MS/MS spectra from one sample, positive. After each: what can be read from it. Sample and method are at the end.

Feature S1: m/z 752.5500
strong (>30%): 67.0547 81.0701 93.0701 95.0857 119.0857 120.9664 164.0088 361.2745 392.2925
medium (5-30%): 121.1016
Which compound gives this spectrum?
Ion formula probably C43H77NO7P+. What was isolated is the M+2 isotope of that ion. Retention time: 7.7 min.

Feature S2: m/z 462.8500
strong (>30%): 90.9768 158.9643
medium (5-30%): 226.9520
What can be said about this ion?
Likely salt cluster ion: C4H8O10Cl2Na6K+. Retention time: 7.7 min.

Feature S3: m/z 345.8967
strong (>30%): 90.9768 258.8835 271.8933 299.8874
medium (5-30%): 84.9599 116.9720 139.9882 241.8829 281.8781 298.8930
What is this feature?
Reads as inorganic or metal-containing ion. Retention time: 7.7 min.

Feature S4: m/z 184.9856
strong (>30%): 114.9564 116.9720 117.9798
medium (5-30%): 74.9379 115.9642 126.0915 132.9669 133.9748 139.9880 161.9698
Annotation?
Reads as inorganic or metal-containing ion. Retention time: 7.7 min.

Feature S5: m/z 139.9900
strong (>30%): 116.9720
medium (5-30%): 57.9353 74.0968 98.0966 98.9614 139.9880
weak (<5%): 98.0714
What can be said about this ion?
Reads as inorganic or metal-containing ion. A better scan would help confirm this. Retention time: 7.7 min.

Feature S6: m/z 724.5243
strong (>30%): 87.0443 [C4H7O2+] 120.9662 164.0085 [C2H8NNaO4P+] 681.4825 [C37H71NaO7P+ loss of C2H5N]
medium (5-30%): 67.0547 [C5H7+] 69.0704 [C5H9+] 81.0701 [C6H9+] 83.0858 [C6H11+] 95.0857 [C7H11+] 279.2677
What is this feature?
Ion formula probably C39H76NNaO7P+. Retention time: 7.7 min.

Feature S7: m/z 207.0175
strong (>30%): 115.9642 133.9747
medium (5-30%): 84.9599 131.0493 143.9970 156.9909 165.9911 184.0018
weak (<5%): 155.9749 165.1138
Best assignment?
Reads as inorganic or metal-containing ion. Retention time: 7.7 min.

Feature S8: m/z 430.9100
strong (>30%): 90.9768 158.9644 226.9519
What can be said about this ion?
Reads as inorganic or metal-containing ion. Retention time: 7.7 min.

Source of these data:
Organism or sample type: Homo sapiens
MS platform: Q Exactive
Preparation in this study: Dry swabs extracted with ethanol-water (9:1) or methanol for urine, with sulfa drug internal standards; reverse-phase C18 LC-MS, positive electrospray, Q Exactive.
Clinical group: healthy
Material: urine
Extract: methanol
Method: C18 positive ESI, Q Exactive
Study: Amerindians UrbanizationGradient
